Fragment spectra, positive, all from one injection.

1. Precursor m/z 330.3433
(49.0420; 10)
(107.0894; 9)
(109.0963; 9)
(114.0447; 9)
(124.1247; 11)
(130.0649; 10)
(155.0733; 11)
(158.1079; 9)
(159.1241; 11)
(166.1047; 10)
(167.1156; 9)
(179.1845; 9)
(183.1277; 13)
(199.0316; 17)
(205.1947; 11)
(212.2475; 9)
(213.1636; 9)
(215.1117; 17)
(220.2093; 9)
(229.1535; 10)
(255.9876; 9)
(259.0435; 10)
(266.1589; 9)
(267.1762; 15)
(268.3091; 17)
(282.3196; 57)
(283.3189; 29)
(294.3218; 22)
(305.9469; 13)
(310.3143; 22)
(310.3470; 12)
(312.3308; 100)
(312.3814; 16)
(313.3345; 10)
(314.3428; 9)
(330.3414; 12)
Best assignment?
Losses from the precursor: H2O to 312.3308, 2 H2O to 294.3218. RT 9.4 min.

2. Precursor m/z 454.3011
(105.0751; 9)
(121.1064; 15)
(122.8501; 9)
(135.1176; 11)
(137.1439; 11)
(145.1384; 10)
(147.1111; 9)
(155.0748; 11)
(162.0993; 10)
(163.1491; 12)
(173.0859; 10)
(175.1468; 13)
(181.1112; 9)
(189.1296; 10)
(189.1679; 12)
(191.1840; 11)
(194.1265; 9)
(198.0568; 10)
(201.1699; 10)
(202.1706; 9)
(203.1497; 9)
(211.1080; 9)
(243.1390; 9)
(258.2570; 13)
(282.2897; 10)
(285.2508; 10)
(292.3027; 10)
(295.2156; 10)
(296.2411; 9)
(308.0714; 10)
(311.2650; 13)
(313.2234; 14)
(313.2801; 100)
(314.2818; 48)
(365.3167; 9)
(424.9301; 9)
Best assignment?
Losses from the precursor: C2H8NO4P to 313.2801. Low-mass fragments fit 163.1491 C12H19+, 147.1111 C6H15N2O2+, 135.1176 C10H15+. RT 8.9 min.

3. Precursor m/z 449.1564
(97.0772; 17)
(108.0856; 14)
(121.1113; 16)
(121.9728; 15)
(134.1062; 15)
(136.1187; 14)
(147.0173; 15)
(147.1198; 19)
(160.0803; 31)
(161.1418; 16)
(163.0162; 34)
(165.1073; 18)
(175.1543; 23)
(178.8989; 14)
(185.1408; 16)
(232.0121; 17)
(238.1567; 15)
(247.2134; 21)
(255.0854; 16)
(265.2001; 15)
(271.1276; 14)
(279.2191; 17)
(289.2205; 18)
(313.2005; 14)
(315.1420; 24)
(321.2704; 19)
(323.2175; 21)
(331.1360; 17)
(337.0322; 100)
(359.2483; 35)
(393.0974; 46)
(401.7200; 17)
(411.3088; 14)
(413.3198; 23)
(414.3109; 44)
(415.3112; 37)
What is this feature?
Losses from the precursor: C4H8 to 393.0974. Low-mass fragments fit 97.0772 C5H9N2+. RT 7.3 min.

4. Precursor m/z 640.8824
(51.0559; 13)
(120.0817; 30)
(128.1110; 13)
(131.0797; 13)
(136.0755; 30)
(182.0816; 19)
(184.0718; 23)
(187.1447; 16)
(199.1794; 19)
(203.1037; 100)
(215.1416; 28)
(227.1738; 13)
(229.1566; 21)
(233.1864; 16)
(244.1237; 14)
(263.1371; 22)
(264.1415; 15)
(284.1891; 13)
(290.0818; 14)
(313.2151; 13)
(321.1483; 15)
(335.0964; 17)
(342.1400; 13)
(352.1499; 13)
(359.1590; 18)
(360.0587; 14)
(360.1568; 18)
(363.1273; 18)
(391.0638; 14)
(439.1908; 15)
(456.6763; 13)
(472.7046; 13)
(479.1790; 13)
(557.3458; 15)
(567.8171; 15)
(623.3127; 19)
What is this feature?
Low-mass fragments fit 131.0797 C5H11N2O2+. RT 4.6 min.

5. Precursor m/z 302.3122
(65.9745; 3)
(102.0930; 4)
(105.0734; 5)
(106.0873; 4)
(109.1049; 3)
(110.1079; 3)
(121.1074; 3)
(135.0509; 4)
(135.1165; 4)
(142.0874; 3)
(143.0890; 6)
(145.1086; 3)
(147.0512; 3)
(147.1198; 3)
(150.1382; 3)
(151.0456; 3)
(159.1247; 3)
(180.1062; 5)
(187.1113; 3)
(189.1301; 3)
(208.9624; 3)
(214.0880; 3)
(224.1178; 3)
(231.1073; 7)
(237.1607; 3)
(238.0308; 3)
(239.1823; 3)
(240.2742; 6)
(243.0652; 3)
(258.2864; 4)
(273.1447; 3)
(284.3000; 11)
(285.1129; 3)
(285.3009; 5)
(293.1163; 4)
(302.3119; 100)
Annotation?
Losses from the precursor: H2O to 284.3000. Low-mass fragments fit 102.0930 C5H12NO+. RT 8.0 min.

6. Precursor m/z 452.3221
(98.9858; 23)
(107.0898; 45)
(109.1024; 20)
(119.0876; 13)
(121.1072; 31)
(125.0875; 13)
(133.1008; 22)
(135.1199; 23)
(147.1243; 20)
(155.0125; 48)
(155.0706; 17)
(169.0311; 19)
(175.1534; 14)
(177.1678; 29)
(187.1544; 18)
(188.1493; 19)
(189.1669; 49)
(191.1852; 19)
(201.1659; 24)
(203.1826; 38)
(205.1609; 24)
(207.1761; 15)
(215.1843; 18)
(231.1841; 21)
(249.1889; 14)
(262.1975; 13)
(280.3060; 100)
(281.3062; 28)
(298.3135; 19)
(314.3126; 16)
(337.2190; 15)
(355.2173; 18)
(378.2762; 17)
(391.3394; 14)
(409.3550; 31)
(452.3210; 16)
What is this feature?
Low-mass fragments fit 147.1243 C5H15N4O+, 109.1024 C8H13+. RT 9.7 min.

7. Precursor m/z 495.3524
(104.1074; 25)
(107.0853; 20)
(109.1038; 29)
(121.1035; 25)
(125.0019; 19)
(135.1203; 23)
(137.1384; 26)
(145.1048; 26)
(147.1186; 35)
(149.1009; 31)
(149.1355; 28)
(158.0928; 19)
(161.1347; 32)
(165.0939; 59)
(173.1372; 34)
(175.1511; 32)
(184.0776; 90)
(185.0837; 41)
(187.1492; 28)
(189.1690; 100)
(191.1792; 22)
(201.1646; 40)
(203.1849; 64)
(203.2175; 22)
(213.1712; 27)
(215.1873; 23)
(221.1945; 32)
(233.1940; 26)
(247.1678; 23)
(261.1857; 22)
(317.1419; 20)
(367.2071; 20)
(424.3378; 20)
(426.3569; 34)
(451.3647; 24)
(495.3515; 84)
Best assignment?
Ion formula probably C32H47O4+. This scan alone may not settle the call. Some main peaks are unassigned, so the spectrum may be mixed. RT 9.6 min.

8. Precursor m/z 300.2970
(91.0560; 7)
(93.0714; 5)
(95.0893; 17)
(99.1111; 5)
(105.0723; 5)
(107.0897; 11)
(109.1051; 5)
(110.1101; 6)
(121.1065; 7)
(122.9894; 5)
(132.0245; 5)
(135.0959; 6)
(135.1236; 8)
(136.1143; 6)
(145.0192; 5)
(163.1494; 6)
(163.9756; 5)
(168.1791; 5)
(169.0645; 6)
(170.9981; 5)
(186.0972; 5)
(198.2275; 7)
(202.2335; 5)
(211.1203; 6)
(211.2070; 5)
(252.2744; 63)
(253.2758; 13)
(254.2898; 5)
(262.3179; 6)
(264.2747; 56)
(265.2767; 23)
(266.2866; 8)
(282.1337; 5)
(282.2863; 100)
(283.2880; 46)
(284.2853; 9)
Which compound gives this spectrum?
Losses from the precursor: H2O to 282.2863, 2 H2O to 264.2747. RT 8.4 min.

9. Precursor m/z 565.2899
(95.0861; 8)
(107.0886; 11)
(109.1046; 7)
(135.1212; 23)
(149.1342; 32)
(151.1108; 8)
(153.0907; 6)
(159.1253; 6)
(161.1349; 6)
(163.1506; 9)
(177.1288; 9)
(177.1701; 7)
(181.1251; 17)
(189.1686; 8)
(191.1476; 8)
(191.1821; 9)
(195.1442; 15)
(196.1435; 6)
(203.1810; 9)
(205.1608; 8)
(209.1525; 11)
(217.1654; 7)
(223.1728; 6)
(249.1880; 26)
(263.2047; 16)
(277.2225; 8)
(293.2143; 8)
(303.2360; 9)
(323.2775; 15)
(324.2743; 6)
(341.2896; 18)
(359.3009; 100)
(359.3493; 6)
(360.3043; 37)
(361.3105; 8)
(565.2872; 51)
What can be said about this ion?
Low-mass fragments fit 149.1342 C11H17+, 95.0861 C7H11+. RT 10.0 min.

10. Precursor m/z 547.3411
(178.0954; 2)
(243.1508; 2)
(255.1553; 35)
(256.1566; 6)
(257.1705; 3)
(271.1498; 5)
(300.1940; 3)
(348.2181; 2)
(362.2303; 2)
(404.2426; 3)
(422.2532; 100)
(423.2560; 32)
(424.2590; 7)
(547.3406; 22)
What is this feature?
Ranked ion formulas (unconfirmed): C27H51N2O7S+ (100% of fragment height). RT 6.9 min.

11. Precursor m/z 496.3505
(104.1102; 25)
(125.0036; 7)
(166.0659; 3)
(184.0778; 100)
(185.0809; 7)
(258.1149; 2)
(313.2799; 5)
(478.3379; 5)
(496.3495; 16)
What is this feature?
Ranked ion formulas (unconfirmed): C24H50NO9+ (73% of fragment height). Assuming C24H50NO9+: fragment formulas: 478.3379 C24H48NO8+, 184.0778 C12H10NO+. RT 9.1 min.

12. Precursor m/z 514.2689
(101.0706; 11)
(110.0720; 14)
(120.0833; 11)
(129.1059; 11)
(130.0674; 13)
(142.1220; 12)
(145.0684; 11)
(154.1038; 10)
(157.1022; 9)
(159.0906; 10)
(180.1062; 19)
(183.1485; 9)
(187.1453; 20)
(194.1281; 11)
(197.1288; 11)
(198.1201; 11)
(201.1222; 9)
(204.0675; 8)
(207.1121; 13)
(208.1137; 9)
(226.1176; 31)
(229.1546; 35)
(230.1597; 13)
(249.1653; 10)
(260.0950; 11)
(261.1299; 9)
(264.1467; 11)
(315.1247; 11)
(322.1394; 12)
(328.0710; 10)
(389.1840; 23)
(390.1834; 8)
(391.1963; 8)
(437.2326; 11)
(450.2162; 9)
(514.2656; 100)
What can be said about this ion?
Low-mass fragments fit 101.0706 C4H9N2O+. RT 4.8 min.

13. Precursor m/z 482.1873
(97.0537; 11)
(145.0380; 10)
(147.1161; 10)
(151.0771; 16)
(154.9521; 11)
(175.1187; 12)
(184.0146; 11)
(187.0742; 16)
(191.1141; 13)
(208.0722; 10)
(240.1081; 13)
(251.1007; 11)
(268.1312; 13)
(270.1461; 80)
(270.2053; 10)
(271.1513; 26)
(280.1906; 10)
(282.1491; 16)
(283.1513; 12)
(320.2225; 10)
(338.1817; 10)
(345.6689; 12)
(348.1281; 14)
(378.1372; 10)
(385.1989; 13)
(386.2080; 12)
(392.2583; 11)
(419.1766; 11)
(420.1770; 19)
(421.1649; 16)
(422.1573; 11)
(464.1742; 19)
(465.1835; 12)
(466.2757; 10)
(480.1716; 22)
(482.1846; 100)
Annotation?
Losses from the precursor: H2O to 464.1742. RT 7.4 min.

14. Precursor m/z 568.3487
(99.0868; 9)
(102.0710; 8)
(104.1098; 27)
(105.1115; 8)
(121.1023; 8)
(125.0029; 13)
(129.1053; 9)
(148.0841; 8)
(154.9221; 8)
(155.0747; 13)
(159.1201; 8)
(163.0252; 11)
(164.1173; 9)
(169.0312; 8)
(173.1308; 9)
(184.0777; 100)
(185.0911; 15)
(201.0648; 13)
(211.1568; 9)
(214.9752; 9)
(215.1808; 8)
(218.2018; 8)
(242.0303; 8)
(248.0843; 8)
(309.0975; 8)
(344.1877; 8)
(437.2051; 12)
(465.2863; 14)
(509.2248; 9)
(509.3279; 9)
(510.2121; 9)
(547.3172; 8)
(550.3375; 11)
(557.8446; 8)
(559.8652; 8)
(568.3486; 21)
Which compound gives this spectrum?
Losses from the precursor: H2O to 550.3375. Low-mass fragments fit 121.1023 C9H13+. RT 8.9 min.

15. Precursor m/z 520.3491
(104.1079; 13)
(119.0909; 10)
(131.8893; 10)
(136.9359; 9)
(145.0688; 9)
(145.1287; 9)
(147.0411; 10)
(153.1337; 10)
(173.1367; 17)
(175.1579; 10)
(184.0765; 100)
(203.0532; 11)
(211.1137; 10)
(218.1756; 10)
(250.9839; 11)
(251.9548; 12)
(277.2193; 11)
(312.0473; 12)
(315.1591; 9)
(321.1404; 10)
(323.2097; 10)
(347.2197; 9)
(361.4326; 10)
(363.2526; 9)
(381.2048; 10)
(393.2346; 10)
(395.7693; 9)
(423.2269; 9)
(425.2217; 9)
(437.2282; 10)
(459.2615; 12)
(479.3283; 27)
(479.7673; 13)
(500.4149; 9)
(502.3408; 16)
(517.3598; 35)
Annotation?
Losses from the precursor: H2O to 502.3408. Low-mass fragments fit 104.1079 C5H14NO+. RT 9.0 min.

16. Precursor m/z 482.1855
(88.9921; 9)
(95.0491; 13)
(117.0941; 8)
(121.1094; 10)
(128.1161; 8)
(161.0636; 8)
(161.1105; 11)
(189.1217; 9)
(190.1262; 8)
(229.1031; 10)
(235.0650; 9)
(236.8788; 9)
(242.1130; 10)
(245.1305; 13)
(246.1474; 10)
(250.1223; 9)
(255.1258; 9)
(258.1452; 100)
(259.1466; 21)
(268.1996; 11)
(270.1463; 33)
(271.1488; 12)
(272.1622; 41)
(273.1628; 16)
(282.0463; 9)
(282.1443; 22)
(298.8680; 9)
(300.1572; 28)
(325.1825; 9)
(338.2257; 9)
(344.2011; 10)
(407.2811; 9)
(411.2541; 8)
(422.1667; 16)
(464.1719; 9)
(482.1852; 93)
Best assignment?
Losses from the precursor: C2H4O2 to 422.1667. RT 6.7 min.

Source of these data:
Organism or sample type: Homo sapiens
Mass spectrometer: maXis
Study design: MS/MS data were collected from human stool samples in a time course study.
Method: maXis instrument, MS/MS
Material: stool
Dataset: Human Stool Study from Human Stool
Accession: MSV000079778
